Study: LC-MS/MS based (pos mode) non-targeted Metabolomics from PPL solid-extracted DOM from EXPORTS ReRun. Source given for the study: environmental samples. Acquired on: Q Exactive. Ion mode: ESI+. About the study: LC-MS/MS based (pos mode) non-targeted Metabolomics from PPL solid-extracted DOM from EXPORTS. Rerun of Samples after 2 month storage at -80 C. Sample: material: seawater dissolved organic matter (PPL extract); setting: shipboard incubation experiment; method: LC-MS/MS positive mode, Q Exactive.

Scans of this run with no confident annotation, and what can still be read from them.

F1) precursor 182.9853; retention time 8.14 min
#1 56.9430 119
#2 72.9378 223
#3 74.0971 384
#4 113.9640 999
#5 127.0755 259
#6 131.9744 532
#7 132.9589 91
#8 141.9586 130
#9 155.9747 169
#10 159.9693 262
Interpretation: Likely inorganic or metal-containing ion.

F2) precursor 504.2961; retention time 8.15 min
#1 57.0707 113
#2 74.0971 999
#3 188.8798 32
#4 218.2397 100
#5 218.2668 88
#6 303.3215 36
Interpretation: Tentative composition C28H42NO7+. Another ion of the same compound would help confirm this.
Assigned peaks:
- 74.0971 = C4H12N+
- 57.0707 = C4H9+

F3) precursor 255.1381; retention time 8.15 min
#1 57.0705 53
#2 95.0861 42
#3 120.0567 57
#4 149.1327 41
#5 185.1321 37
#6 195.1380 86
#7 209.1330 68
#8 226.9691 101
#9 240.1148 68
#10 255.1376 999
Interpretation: The ion is C17H19O2+.
Possible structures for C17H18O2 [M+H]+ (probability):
- CC1=C(C)CC23C(=O)C4C5CC6C4C(=O)C2(C1)C6C53 (0.10)
- none of these (0.90)
Assigned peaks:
- 255.1376 = precursor
- 240.1148 = C16H16O2+•
- 209.1330 = C16H17+ loss of CH2O2
- 185.1321 = C14H17+ loss of C3H2O2
- 120.0567 = C8H8O+•
- 95.0861 = C7H11+ loss of C10H8O2
- 57.0705 = C4H9+ loss of C13H10O2

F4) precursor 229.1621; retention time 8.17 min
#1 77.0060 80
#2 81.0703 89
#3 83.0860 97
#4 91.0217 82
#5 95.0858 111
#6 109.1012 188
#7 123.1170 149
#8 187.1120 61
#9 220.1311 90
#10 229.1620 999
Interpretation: Tentative composition C13H25OS+.
Assigned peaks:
- 229.1620 = precursor
- 123.1170 = C9H15+ loss of C4H10OS
- 109.1012 = C8H13+ loss of C5H12OS
- 95.0858 = C7H11+ loss of C6H14OS
- 91.0217 = C3H7OS+ loss of C10H18
- 83.0860 = C6H11+ loss of C7H14OS
- 81.0703 = C6H9+ loss of C7H16OS
- 77.0060 = C2H5OS+ loss of C11H20

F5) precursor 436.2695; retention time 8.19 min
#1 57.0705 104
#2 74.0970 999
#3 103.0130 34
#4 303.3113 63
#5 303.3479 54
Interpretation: Tentative composition C24H38NO6+. Another ion of the same compound would help confirm this.
Assigned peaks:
- 74.0970 = C4H12N+
- 57.0705 = C4H9+

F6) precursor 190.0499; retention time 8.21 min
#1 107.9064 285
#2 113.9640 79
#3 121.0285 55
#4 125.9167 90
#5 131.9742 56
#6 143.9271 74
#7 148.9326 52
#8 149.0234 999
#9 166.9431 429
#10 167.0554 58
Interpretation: Tentative composition C10H8NO3+.
Assigned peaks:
- 149.0234 = C8H5O3+ loss of C2H3N
- 121.0285 = C7H5O2+ loss of C3H3NO

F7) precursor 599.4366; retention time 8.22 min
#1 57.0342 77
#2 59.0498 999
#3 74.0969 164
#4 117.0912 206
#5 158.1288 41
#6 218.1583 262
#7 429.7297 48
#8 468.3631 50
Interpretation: [M+H]+ of C30H62O11; probably PPG (10), CC(O)COC(C)COC(C)COC(C)COC(C)COC(C)COC(C)COC(C)COC(C)COC(C)CO or a near isomer.
Possible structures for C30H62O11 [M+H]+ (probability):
- PPG (10), CC(O)COC(C)COC(C)COC(C)COC(C)COC(C)COC(C)COC(C)COC(C)COC(C)CO (0.45)
- CC(O)COC(C)COC(C)COC(C)COC(C)COCC(C)OCC(C)OCC(C)OCC(C)OCC(C)O (0.11)
- none of these (0.44)
Assigned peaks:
- 117.0912 = C6H13O2+
- 59.0498 = C3H7O+
- 57.0342 = C3H5O+

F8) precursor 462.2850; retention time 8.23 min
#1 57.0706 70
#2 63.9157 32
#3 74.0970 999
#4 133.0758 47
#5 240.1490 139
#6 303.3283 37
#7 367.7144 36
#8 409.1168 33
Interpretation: Tentative composition C26H40NO6+. This scan alone may not settle the call.
Assigned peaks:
- 57.0706 = C4H9+
